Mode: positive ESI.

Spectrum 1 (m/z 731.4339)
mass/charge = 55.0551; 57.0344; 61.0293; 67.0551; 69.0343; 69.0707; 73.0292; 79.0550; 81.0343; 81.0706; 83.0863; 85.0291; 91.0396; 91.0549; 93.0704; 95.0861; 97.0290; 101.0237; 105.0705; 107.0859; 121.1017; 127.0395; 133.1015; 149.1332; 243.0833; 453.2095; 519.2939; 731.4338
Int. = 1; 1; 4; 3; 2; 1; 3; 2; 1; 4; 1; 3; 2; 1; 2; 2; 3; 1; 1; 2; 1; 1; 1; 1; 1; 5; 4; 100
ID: C39H64NaO11+; most likely C39H64O11 as [M+Na]+. No structure assigned. Confidence 0.81. Energy setting: 27.5.
Annotated peaks: 55.0551 C4H7+ | 57.0344 C3H5O+ | 61.0293 C2H5O2+ | 67.0551 C5H7+ | 69.0343 C4H5O+ | 69.0707 C5H9+ | 73.0292 C3H5O2+ | 79.0550 C6H7+ | 81.0343 C5H5O+ | 81.0706 C6H9+ | 83.0863 C6H11+ | 85.0291 C4H5O2+ | 91.0396 C3H7O3+ | 91.0549 C7H7+ | 93.0704 C7H9+ | 95.0861 C7H11+ | 97.0290 C5H5O2+ | 101.0237 C4H5O3+ | 105.0705 C8H9+ | 107.0859 C8H11+ | 121.1017 C9H13+ | 127.0395 C6H7O3+ | 133.1015 C10H13+ | 149.1332 C11H17+ | 243.0833 C9H16NaO6+ | 453.2095 C21H34NaO9+ | 731.4338 precursor

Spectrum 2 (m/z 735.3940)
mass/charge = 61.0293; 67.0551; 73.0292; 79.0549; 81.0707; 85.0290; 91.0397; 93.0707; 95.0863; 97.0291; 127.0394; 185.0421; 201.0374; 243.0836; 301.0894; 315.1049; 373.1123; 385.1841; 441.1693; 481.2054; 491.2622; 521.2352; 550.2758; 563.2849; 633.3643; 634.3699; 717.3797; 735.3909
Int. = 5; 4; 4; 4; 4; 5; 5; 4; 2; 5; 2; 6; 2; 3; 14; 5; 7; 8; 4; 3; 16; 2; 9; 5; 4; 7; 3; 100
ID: C37H60NaO13+; most likely C37H60O13 as [M+Na]+. No structure assigned. Confidence 0.76. Energy setting: 27.5.
Annotated peaks: 61.0293 C2H5O2+ | 67.0551 C5H7+ | 73.0292 C3H5O2+ | 79.0549 C6H7+ | 81.0707 C6H9+ | 85.0290 C4H5O2+ | 91.0397 C3H7O3+ | 93.0707 C7H9+ | 95.0863 C7H11+ | 97.0291 C5H5O2+ | 127.0394 C6H7O3+ | 185.0421 C6H10NaO5+ | 201.0374 C6H10NaO6+ | 243.0836 C9H16NaO6+ | 301.0894 C11H18NaO8+ | 315.1049 C12H20NaO8+ | 373.1123 C16H21O10+ | 385.1841 C17H30NaO8+ | 491.2622 C25H40NaO8+ | 521.2352 C25H38NaO10+ | 633.3643 C35H53O10+ | 717.3797 C37H58NaO12+ (H2O lost) | 735.3909 precursor

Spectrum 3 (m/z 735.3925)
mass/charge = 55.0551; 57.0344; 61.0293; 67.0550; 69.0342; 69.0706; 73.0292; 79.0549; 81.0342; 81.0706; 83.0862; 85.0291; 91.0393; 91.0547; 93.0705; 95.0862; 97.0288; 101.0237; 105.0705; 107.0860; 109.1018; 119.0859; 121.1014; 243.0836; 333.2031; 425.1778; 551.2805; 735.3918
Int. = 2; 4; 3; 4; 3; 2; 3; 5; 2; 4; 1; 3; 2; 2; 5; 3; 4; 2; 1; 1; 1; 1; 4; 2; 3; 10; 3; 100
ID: Fragments with one fitting formula: 121.1014 C9H13+, 119.0859 C9H11+, 109.1018 C8H13+, 107.0860 C8H11+, 105.0705 C8H9+, 101.0237 C4H5O3+, 97.0288 C5H5O2+, 95.0862 C7H11+, 93.0705 C7H9+, 91.0547 C7H7+, 91.0393 C3H7O3+. No confident formula. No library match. Energy setting: 27.5.

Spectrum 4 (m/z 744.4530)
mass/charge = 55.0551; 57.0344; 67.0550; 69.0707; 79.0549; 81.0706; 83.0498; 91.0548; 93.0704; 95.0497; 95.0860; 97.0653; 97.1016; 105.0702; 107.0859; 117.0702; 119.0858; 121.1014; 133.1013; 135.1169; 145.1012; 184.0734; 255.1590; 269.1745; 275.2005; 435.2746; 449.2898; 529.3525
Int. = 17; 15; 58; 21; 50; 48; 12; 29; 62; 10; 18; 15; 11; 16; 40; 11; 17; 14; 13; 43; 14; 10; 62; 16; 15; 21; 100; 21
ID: Ion formula probably C38H66NO13+. Confidence 0.56. Energy setting: 27.5.
Annotated peaks: 55.0551 C4H7+ | 57.0344 C3H5O+ | 67.0550 C5H7+ | 69.0707 C5H9+ | 79.0549 C6H7+ | 81.0706 C6H9+ | 83.0498 C5H7O+ | 91.0548 C7H7+ | 93.0704 C7H9+ | 95.0497 C6H7O+ | 95.0860 C7H11+ | 97.0653 C6H9O+ | 97.1016 C7H13+ | 105.0702 C8H9+ | 107.0859 C8H11+ | 117.0702 C9H9+ | 119.0858 C9H11+ | 121.1014 C9H13+ | 133.1013 C10H13+ | 135.1169 C10H15+ | 145.1012 C11H13+ | 184.0734 C9H12O4+• | 255.1590 C14H23O4+ | 269.1745 C15H25O4+ | 275.2005 C18H27O2+ | 435.2746 C25H39O6+ | 449.2898 C26H41O6+

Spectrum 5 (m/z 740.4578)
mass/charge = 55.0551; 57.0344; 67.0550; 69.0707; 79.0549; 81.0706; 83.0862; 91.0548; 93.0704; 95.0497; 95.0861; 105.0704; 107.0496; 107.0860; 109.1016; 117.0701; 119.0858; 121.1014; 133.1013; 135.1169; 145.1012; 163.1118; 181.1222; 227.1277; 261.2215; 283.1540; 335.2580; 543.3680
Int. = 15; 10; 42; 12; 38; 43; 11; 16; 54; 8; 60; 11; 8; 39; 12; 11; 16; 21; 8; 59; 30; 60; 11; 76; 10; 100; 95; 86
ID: Ion formula probably C39H66NO12+. Confidence 0.64. Energy setting: 27.5.
Annotated peaks: 55.0551 C4H7+ | 57.0344 C3H5O+ | 67.0550 C5H7+ | 69.0707 C5H9+ | 79.0549 C6H7+ | 81.0706 C6H9+ | 83.0862 C6H11+ | 91.0548 C7H7+ | 93.0704 C7H9+ | 95.0497 C6H7O+ | 95.0861 C7H11+ | 105.0704 C8H9+ | 107.0496 C7H7O+ | 107.0860 C8H11+ | 109.1016 C8H13+ | 117.0701 C9H9+ | 119.0858 C9H11+ | 121.1014 C9H13+ | 133.1013 C10H13+ | 135.1169 C10H15+ | 145.1012 C11H13+ | 163.1118 C11H15O+ | 181.1222 C11H17O2+ | 227.1277 C12H19O4+ | 261.2215 C18H29O+ | 283.1540 C15H23O5+ | 335.2580 C21H35O3+ | 543.3680 C33H51O6+

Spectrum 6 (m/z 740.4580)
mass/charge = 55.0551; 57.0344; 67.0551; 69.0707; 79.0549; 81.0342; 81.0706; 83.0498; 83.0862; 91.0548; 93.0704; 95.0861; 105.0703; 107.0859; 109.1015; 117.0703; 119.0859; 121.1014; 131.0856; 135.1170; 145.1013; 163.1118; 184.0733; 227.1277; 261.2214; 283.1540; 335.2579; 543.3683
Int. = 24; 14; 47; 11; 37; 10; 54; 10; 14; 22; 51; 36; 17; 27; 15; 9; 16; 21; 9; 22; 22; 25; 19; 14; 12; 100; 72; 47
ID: Ion formula probably C39H66NO12+. Confidence 0.64. Energy setting: 27.5.
Annotated peaks: 55.0551 C4H7+ | 57.0344 C3H5O+ | 67.0551 C5H7+ | 69.0707 C5H9+ | 79.0549 C6H7+ | 81.0342 C5H5O+ | 81.0706 C6H9+ | 83.0498 C5H7O+ | 83.0862 C6H11+ | 91.0548 C7H7+ | 93.0704 C7H9+ | 95.0861 C7H11+ | 105.0703 C8H9+ | 107.0859 C8H11+ | 109.1015 C8H13+ | 117.0703 C9H9+ | 119.0859 C9H11+ | 121.1014 C9H13+ | 131.0856 C10H11+ | 135.1170 C10H15+ | 145.1013 C11H13+ | 163.1118 C11H15O+ | 184.0733 C9H12O4+• | 227.1277 C12H19O4+ | 261.2214 C18H29O+ | 283.1540 C15H23O5+ | 335.2579 C21H35O3+ | 543.3683 C33H51O6+

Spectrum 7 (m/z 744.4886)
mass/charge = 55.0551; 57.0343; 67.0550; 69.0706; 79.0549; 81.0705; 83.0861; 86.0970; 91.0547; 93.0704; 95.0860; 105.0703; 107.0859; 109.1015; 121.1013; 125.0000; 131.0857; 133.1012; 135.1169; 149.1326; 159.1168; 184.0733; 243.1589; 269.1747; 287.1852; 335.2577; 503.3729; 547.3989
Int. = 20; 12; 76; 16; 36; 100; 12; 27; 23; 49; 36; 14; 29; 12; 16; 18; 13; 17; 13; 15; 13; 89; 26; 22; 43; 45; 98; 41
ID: Fragments with one fitting formula: 159.1168 C12H15+, 149.1326 C11H17+, 135.1169 C10H15+, 133.1012 C10H13+, 131.0857 C10H11+, 121.1013 C9H13+, 109.1015 C8H13+, 107.0859 C8H11+, 105.0703 C8H9+, 95.0860 C7H11+, 93.0704 C7H9+, 91.0547 C7H7+, 86.0970 C5H12N+, 83.0861 C6H11+. No confident formula. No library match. Energy setting: 27.5.

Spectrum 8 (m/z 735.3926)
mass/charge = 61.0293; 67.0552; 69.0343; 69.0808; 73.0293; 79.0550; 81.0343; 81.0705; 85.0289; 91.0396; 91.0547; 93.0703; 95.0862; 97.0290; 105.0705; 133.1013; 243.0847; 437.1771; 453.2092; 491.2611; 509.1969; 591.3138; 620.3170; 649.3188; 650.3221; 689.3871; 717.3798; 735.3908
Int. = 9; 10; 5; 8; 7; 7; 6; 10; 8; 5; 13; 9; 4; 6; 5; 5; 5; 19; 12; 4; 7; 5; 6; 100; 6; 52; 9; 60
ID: Neutral losses: CH2O2 to 689.3871. Fragments with one fitting formula: 133.1013 C10H13+, 97.0290 C5H5O2+, 93.0703 C7H9+, 91.0547 C7H7+, 85.0289 C4H5O2+. No confident formula. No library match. Energy setting: 27.5.

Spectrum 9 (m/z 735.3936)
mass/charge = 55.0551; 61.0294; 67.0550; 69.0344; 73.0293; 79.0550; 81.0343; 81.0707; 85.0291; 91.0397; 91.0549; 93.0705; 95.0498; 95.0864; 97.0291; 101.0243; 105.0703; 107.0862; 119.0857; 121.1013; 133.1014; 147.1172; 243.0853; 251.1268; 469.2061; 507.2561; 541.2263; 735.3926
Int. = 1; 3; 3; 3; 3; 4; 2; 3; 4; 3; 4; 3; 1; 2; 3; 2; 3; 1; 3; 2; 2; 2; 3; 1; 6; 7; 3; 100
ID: Fragments with one fitting formula: 147.1172 C11H15+, 133.1014 C10H13+, 121.1013 C9H13+, 119.0857 C9H11+, 105.0703 C8H9+. No confident formula. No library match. Energy setting: 27.5.

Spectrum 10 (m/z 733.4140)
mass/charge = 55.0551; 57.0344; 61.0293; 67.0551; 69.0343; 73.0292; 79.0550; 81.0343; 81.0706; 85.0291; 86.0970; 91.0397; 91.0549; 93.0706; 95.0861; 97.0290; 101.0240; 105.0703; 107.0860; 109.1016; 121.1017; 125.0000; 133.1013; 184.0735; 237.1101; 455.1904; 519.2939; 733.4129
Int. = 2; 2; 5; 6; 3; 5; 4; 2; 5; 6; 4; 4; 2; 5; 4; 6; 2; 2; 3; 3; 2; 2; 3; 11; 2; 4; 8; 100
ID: Fragments with one fitting formula: 133.1013 C10H13+, 121.1017 C9H13+, 109.1016 C8H13+, 107.0860 C8H11+, 105.0703 C8H9+, 101.0240 C4H5O3+, 97.0290 C5H5O2+, 95.0861 C7H11+, 86.0970 C5H12N+. No confident formula. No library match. Energy setting: 27.5.

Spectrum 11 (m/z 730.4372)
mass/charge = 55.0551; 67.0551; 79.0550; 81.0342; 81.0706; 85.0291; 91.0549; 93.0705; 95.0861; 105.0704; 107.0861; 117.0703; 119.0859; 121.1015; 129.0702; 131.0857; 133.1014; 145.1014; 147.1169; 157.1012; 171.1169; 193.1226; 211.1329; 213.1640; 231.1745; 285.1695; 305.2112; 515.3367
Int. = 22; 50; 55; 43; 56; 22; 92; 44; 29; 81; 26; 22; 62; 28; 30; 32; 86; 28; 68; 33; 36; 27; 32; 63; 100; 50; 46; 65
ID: Ion formula probably C37H64NO13+. Confidence 0.57. Energy setting: 27.5.
Annotated peaks: 55.0551 C4H7+ | 67.0551 C5H7+ | 79.0550 C6H7+ | 81.0342 C5H5O+ | 81.0706 C6H9+ | 85.0291 C4H5O2+ | 91.0549 C7H7+ | 93.0705 C7H9+ | 95.0861 C7H11+ | 105.0704 C8H9+ | 107.0861 C8H11+ | 117.0703 C9H9+ | 119.0859 C9H11+ | 121.1015 C9H13+ | 129.0702 C10H9+ | 131.0857 C10H11+ | 133.1014 C10H13+ | 145.1014 C11H13+ | 147.1169 C11H15+ | 157.1012 C12H13+ | 171.1169 C13H15+ | 193.1226 C12H17O2+ | 211.1329 C12H19O3+ | 213.1640 C16H21+ | 231.1745 C16H23O+ | 285.1695 C15H25O5+ | 305.2112 C19H29O3+

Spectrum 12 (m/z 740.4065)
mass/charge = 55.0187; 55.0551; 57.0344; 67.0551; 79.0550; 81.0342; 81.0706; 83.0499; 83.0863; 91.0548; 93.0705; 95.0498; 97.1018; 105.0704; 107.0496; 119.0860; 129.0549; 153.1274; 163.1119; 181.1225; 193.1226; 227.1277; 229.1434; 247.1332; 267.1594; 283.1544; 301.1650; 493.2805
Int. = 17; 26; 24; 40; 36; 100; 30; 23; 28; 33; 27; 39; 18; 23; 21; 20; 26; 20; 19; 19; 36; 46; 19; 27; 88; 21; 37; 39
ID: Fragments with one fitting formula: 163.1119 C11H15O+, 153.1274 C10H17O+, 129.0549 C6H9O3+, 119.0860 C9H11+, 107.0496 C7H7O+, 105.0704 C8H9+, 97.1018 C7H13+, 95.0498 C6H7O+, 91.0548 C7H7+. No confident formula. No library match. Energy setting: 27.5.

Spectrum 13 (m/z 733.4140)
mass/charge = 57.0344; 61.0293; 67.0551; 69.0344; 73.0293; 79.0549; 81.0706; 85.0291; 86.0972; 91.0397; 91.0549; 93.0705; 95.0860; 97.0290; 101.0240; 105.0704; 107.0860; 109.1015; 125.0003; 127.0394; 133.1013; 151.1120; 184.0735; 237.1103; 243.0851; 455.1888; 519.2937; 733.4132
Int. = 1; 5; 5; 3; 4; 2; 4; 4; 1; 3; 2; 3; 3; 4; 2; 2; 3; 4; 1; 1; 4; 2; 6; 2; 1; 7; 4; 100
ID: Fragments with one fitting formula: 151.1120 C10H15O+, 133.1013 C10H13+, 127.0394 C6H7O3+, 109.1015 C8H13+, 107.0860 C8H11+, 105.0704 C8H9+, 97.0290 C5H5O2+, 95.0860 C7H11+, 93.0705 C7H9+. No confident formula. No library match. Energy setting: 27.5.

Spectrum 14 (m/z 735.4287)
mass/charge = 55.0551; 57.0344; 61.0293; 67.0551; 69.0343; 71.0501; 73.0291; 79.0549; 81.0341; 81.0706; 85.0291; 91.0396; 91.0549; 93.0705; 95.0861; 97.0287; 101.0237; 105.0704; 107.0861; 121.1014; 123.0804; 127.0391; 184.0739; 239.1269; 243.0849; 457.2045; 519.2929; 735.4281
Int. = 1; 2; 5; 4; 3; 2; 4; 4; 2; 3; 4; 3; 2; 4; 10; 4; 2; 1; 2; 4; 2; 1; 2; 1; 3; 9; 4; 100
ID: Fragments with one fitting formula: 127.0391 C6H7O3+, 123.0804 C8H11O+, 121.1014 C9H13+, 107.0861 C8H11+, 105.0704 C8H9+, 101.0237 C4H5O3+, 97.0287 C5H5O2+, 95.0861 C7H11+, 93.0705 C7H9+, 81.0341 C5H5O+. No confident formula. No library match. Energy setting: 27.5.

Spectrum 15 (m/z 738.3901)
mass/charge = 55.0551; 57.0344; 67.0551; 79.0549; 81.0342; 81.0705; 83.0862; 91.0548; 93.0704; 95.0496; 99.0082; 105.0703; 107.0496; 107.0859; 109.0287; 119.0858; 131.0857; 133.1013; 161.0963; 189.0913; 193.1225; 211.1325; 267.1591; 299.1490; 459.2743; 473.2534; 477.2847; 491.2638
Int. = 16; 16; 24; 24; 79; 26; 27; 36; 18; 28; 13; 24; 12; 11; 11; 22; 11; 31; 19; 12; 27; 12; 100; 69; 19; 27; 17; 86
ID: Ion formula probably C34H60NO16+. Confidence 0.56. Energy setting: 27.5.
Annotated peaks: 55.0551 C4H7+ | 57.0344 C3H5O+ | 67.0551 C5H7+ | 79.0549 C6H7+ | 81.0342 C5H5O+ | 81.0705 C6H9+ | 83.0862 C6H11+ | 91.0548 C7H7+ | 93.0704 C7H9+ | 95.0496 C6H7O+ | 99.0082 C4H3O3+ | 105.0703 C8H9+ | 107.0496 C7H7O+ | 107.0859 C8H11+ | 109.0287 C6H5O2+ | 119.0858 C9H11+ | 131.0857 C10H11+ | 133.1013 C10H13+ | 161.0963 C11H13O+ | 189.0913 C12H13O2+ | 193.1225 C12H17O2+ | 211.1325 C12H19O3+ | 267.1591 C15H23O4+ | 299.1490 C15H23O6+

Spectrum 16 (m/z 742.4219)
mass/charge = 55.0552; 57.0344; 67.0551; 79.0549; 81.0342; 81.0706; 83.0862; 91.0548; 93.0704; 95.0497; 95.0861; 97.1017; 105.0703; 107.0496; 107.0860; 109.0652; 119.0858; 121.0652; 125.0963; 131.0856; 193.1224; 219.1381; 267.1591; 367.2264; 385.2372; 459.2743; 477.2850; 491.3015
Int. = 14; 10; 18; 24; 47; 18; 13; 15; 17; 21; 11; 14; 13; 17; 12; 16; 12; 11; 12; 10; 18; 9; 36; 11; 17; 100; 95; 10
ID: Fragments with one fitting formula: 131.0856 C10H11+, 125.0963 C8H13O+, 121.0652 C8H9O+, 119.0858 C9H11+, 109.0652 C7H9O+, 107.0860 C8H11+, 107.0496 C7H7O+, 105.0703 C8H9+, 97.1017 C7H13+, 95.0861 C7H11+, 95.0497 C6H7O+, 93.0704 C7H9+, 91.0548 C7H7+. No confident formula. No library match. Energy setting: 27.5.

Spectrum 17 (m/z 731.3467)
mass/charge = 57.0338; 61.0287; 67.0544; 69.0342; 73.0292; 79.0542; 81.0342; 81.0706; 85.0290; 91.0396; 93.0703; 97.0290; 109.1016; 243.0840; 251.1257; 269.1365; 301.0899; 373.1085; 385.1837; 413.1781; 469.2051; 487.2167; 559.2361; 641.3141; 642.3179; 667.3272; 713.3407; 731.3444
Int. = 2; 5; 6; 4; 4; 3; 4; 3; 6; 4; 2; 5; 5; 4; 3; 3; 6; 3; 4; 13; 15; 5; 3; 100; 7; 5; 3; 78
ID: Ion formula probably C33H56NaO16+. Confidence 0.63. Energy setting: 27.5.
Annotated peaks: 61.0287 C2H5O2+ | 67.0544 C5H7+ | 81.0342 C5H5O+ | 85.0290 C4H5O2+ | 97.0290 C5H5O2+ | 109.1016 C8H13+ | 243.0840 C9H16NaO6+ | 301.0899 C11H18NaO8+ | 413.1781 C18H30NaO9+ | 469.2051 C21H34NaO10+ | 641.3141 C30H50NaO13+ (C3H6O3 lost) | 731.3444 precursor

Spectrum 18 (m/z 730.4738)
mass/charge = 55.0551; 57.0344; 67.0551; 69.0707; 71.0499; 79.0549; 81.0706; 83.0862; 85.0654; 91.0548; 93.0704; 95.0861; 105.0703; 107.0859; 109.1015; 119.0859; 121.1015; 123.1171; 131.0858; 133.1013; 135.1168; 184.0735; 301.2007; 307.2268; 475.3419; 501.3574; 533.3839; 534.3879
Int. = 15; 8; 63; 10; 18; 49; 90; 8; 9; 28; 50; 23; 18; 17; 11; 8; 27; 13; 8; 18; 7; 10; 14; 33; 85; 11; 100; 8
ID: C38H68NO12+; most likely C38H64O12 as [M+NH4]+. No structure assigned. Confidence 0.72. Energy setting: 27.5.
Annotated peaks: 55.0551 C4H7+ | 57.0344 C3H5O+ | 67.0551 C5H7+ | 69.0707 C5H9+ | 71.0499 C4H7O+ | 79.0549 C6H7+ | 81.0706 C6H9+ | 83.0862 C6H11+ | 85.0654 C5H9O+ | 91.0548 C7H7+ | 93.0704 C7H9+ | 95.0861 C7H11+ | 105.0703 C8H9+ | 107.0859 C8H11+ | 109.1015 C8H13+ | 119.0859 C9H11+ | 121.1015 C9H13+ | 123.1171 C9H15+ | 131.0858 C10H11+ | 133.1013 C10H13+ | 135.1168 C10H15+ | 301.2007 C16H29O5+ | 307.2268 C19H31O3+ | 475.3419 C29H47O5+ | 533.3839 C32H53O6+

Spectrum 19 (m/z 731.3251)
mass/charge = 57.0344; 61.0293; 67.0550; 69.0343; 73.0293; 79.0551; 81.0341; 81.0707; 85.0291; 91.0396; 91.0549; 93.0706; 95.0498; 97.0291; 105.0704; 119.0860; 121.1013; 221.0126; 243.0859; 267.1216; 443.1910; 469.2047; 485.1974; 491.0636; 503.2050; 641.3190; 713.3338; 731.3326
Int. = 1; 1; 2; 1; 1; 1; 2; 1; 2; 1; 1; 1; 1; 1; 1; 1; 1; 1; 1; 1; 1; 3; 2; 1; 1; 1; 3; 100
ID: Fragments with one fitting formula: 121.1013 C9H13+, 119.0860 C9H11+, 105.0704 C8H9+. No confident formula. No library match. Energy setting: 27.5.

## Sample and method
Study organism: Bergenia purpurascens
Acquired on: Q Exactive
Study: Reference metabolome of Bergenia purpurascens, several tissues, redundant spectra removed
